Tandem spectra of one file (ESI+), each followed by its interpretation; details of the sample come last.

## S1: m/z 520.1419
strong (>30%): 122.0599 [C7H8NO+] 123.0633
medium (5-30%): 104.0526 [C4H10NS+] 133.0318 [C5H9O2S+] 150.0582 [C5H12NO2S+] 166.0504 [C8H8NO3+] 170.0638 [C8H12NOS+] 171.0669 216.0689 [C9H14NO3S+] 279.1007 280.1047
weak (<5%): 86.0963 [C5H12N+] 94.0650 [C6H8N+] 217.0718 [C10H17OS2+]
Best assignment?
Tentative composition C20H30N3O9S2+. Confidence 0.51. tR 3.8 min.

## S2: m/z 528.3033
strong (>30%): 229.1551 [C11H21N2O3+]
medium (5-30%): 84.0807 [C5H10N+] 86.0962 [C5H12N+] 185.0923 [C8H13N2O3+] 185.1284 [C9H17N2O2+] 213.0876 [C9H13N2O4+] 344.1827 [C17H28O7+•]
weak (<5%): 245.1144
Annotation?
C24H42N5O8+; most likely C24H41N5O8 as [M+H]+. No structure assigned. Confidence 0.74. tR 3.9 min.
Structure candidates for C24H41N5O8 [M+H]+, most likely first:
  CCC(C)C(NC(=O)C(C)N)C(=O)NC(CC(=O)O)C(=O)N1CCCC1C(=O)NC(CC(C)C)C(=O)O (in silico) (0.14)
  not listed (0.86)

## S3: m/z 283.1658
strong (>30%): 178.1228 [C11H16NO+ (C3H7NO3 lost)] 224.1288 [C12H18NO3+ (C2H5NO lost)] 237.1605
medium (5-30%): 89.0595 195.1492 [C11H19N2O+ (C3H4O3 lost)]
weak (<5%): 70.0647 [C4H8N+] 95.0852 [C7H11+ (C7H12N2O4 lost)] 136.0750 [C8H10NO+ (C6H13NO3 lost)]
Annotation?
C14H23N2O4+; most likely C14H22N2O4 as [M+H]+. No structure assigned. Likely class: Carboxylic acids and derivatives. Confidence 0.87. tR 4.0 min.

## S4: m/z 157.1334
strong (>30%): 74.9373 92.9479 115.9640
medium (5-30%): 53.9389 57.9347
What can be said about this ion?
Ion formula C8H17N2O+; adduct and structure open. A better scan would help confirm this. Much of the strong signal is not assigned to this ion. tR 4.1 min.

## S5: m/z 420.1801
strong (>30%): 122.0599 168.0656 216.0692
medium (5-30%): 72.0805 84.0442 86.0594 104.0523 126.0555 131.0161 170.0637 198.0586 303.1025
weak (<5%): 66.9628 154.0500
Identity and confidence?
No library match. Formula candidates: C17H30N3O7S+ (score 0.49, explains 92%). By mass alone: 168.0656 C8H10NO3+, 122.0599 C7H8NO+, 86.0594 C4H8NO+, 84.0442 C4H6NO+, 72.0805 C4H10N+. Possible markers: 84.0442 (glutamate or glutamine fragment). tR 4.1 min.

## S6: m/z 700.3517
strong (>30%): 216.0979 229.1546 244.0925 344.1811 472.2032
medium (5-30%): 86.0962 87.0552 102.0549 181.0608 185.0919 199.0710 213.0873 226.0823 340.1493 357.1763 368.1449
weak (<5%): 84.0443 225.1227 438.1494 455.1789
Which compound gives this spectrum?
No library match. Formula: undetermined. By mass alone: 102.0549 C4H8NO2+, 87.0552 C3H7N2O+, 86.0962 C5H12N+. Possible markers: 86.0962 (leucine or isoleucine immonium). tR 4.1 min.

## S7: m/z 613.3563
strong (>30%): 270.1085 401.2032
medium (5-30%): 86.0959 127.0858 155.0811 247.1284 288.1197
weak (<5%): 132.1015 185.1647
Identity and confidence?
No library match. Formula candidates: C28H49N6O9+ (score 0.39, explains 97%). By mass alone: 155.0811 C7H11N2O2+, 86.0959 C5H12N+. tR 4.1 min.

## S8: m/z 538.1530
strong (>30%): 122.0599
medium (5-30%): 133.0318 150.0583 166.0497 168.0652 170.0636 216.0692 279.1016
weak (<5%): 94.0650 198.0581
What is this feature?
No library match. Formula candidates: C28H28NO8S+ (score 0.64, explains 92%). Top candidate: [M+H]+ of C28H27NO8S. Assuming C28H28NO8S+: fragment formulas: 279.1016 C18H15O3+, 216.0692 C9H14NO3S+, 198.0581 C9H12NO2S+, 170.0636 C8H12NOS+, 168.0652 C8H10NO3+, 166.0497 C8H8NO3+, 150.0583 C5H12NO2S+, 133.0318 C5H9O2S+, 122.0599 C7H8NO+, 94.0650 C6H8N+. tR 4.2 min.

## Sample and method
Organism or sample type: Amycolatopsis japonicum
Instrument: Orbitrap ID-X
Preparation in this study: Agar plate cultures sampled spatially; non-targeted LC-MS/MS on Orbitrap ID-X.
Genotype: EDDS gene deletion mutant
Setting: agar plate
Dataset: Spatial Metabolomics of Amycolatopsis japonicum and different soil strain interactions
